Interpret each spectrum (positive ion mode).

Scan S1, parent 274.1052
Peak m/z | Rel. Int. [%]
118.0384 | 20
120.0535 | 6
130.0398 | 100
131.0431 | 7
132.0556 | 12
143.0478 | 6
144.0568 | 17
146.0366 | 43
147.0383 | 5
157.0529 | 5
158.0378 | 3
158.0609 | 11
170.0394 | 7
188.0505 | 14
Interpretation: Low-mass fragments fit 132.0556 C7H6N3+, 130.0398 C7H4N3+. Observed at 112 s.

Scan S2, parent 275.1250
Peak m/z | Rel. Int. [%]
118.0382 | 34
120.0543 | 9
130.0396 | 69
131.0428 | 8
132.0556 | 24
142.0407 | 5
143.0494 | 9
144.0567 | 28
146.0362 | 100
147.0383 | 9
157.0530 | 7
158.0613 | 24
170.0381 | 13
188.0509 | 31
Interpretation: Low-mass fragments fit 132.0556 C7H6N3+, 130.0396 C7H4N3+. Observed at 116 s.

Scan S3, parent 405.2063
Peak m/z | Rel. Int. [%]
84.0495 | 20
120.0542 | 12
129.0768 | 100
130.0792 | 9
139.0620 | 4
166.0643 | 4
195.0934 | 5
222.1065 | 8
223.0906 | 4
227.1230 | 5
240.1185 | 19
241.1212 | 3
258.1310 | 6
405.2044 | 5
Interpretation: Reads as magnesium adduct ion (MgC14H34N2O8Na+). Observed at 119 s.

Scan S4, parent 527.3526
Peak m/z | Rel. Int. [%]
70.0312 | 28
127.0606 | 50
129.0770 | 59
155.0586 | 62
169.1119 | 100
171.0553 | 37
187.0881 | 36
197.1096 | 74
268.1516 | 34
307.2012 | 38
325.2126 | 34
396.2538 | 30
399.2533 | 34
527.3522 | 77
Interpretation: Unassigned. Observed at 127 s.

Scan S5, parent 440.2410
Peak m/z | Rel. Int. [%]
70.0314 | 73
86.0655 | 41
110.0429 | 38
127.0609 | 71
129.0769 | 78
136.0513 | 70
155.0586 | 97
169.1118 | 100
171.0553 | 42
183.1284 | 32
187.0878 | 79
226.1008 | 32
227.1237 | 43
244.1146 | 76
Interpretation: No confident match or formula. Observed at 127 s.

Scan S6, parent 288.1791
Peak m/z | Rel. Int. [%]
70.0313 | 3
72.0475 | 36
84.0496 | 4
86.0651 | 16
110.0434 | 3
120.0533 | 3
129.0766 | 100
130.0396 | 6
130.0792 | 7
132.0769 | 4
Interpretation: Reads as magnesium adduct ion (MgC13H28O5+). Observed at 131 s.

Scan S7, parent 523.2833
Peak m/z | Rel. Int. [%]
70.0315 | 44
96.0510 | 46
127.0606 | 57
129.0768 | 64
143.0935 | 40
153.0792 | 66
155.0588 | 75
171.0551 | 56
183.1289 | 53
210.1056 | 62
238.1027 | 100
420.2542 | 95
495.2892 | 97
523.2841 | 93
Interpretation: No annotation. Observed at 140 s.

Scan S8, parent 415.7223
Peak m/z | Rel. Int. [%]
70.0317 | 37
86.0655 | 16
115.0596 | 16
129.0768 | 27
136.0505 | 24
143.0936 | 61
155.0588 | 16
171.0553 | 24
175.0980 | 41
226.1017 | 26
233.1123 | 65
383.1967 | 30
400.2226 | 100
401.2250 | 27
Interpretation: Unassigned. Observed at 142 s.

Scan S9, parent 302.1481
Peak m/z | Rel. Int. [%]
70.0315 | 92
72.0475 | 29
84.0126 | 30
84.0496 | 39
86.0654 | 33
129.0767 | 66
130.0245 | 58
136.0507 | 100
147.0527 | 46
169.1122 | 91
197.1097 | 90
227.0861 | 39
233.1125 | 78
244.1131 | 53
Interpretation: No annotation. Observed at 145 s.

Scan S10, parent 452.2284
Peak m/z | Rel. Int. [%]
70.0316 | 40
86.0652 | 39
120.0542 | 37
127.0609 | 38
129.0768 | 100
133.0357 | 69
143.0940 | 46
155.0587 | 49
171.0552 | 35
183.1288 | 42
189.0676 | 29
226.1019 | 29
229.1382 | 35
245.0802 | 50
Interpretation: Not annotated. Observed at 147 s.

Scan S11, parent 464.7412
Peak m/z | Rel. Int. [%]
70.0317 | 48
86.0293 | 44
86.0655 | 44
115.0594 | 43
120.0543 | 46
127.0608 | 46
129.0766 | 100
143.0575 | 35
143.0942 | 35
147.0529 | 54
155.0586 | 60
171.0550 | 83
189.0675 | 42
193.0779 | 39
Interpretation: Unassigned. Observed at 148 s.

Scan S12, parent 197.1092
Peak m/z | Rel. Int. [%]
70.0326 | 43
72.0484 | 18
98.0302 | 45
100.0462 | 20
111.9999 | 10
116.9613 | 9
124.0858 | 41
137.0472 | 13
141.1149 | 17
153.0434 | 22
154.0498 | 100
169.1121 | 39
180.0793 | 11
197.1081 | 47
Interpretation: No confident match or formula. Observed at 236 s.

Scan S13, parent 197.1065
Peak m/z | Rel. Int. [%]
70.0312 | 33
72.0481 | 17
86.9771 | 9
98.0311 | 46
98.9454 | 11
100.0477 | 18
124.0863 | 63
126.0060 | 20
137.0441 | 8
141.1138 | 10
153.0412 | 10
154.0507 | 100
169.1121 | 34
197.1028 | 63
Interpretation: Losses from the precursor: CO to 169.1121. Observed at 241 s.

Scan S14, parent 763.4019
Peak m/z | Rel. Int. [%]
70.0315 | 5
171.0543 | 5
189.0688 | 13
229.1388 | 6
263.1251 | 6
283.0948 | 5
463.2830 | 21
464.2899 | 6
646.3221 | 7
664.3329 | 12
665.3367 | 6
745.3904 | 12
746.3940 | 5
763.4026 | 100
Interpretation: Losses from the precursor: H2O to 745.3904. Observed at 241 s.

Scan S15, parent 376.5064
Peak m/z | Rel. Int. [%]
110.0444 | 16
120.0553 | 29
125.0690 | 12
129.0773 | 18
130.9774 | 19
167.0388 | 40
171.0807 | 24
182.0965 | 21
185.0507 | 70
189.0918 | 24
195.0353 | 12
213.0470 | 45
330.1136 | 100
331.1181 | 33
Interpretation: Likely inorganic or metal-containing ion. A better scan would help confirm this. Observed at 243 s.

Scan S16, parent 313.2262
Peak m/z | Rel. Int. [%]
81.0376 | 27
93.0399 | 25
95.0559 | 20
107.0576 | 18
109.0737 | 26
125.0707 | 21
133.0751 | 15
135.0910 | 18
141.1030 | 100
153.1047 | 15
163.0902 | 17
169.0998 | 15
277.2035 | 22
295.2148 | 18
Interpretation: Losses from the precursor: H2O to 295.2148, 2 H2O to 277.2035. Low-mass fragments fit 125.0707 C6H9N2O+. Observed at 244 s.

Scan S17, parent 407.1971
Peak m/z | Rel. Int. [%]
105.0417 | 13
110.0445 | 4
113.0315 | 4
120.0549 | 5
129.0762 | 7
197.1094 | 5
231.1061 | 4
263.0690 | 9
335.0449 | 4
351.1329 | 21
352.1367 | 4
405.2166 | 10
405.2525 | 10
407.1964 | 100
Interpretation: Losses from the precursor: C4H8 to 351.1329. Observed at 248 s.

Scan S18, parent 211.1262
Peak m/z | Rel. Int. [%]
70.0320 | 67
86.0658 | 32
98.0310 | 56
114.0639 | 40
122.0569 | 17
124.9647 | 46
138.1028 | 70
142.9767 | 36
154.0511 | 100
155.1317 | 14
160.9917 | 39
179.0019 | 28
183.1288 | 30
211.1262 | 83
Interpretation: No annotation. Observed at 252 s.

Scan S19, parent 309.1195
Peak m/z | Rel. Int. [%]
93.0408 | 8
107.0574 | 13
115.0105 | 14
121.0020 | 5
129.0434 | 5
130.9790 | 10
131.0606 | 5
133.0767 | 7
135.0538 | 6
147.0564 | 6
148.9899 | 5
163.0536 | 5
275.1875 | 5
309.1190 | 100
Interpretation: Low-mass fragments fit 131.0606 C8H7N2+. Observed at 253 s.

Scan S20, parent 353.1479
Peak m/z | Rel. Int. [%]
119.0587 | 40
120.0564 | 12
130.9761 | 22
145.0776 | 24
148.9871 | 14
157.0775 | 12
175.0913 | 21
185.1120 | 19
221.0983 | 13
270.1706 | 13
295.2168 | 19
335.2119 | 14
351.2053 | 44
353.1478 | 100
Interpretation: Ion formula probably C18H22N2NaO4+. A better scan would help confirm this. Observed at 254 s.

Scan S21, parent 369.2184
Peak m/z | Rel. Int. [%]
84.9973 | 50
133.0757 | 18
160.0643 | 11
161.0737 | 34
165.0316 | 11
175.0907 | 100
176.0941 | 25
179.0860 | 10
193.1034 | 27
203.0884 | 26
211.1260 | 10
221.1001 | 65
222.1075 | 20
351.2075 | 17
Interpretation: Losses from the precursor: H2O to 351.2075. Low-mass fragments fit 133.0757 C8H9N2+. Observed at 257 s.

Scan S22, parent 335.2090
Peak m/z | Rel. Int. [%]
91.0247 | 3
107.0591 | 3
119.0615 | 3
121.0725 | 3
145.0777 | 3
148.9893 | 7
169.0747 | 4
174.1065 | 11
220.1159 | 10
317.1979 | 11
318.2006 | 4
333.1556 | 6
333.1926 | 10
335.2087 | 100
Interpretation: Losses from the precursor: H2O to 317.1979. Observed at 261 s.

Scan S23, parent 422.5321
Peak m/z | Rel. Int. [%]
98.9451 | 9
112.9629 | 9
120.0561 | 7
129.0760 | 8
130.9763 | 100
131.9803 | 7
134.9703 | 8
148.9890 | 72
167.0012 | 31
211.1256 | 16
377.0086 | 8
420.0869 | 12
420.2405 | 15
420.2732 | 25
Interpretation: Likely inorganic or metal-containing ion. Observed at 262 s.

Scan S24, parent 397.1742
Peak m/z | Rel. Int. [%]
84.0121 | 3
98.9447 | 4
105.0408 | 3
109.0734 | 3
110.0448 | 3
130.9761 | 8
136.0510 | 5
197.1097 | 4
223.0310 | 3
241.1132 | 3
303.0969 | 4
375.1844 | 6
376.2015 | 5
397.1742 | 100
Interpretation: Ion formula probably C20H26N2NaO5+. A better scan would help confirm this. Observed at 276 s.

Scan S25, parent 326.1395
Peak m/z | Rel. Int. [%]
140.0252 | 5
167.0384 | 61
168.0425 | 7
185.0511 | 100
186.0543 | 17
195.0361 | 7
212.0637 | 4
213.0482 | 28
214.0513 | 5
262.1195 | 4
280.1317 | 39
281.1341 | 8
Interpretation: Ion formula probably C19H20NO4+. Much of the strong signal is not assigned to this ion. Observed at 277 s.

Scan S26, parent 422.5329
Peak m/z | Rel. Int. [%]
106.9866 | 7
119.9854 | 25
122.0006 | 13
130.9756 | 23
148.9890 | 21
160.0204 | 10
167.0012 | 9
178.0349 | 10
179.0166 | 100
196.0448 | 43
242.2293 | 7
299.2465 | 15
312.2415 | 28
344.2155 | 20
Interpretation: Likely inorganic or metal-containing ion. A better scan would help confirm this. Observed at 301 s.

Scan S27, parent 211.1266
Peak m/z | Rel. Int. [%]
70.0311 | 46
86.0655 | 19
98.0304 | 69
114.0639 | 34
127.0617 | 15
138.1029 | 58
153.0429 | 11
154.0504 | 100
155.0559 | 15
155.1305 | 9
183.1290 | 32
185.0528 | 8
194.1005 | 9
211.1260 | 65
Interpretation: Not annotated. Observed at 312 s.

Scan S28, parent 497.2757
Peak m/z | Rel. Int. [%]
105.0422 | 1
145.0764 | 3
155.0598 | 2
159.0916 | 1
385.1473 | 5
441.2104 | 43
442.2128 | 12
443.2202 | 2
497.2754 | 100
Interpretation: Ion formula probably C26H34N8NaO+. A better scan would help confirm this. Observed at 340 s.

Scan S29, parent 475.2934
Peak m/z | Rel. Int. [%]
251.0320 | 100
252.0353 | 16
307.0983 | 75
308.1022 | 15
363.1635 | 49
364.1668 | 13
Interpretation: Ion formula probably C26H35N8O+. Another ion of the same compound would help confirm this. Much of the strong signal is not assigned to this ion. Observed at 341 s.

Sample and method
Organism listed for the study: Skin microbe isolates
Acquired on: impact HD
Study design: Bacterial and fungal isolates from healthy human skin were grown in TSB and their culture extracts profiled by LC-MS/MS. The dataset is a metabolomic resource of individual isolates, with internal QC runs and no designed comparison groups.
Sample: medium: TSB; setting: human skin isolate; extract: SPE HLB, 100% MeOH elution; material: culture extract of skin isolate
Dataset: Human Skin Microbiome Isolates
Tags: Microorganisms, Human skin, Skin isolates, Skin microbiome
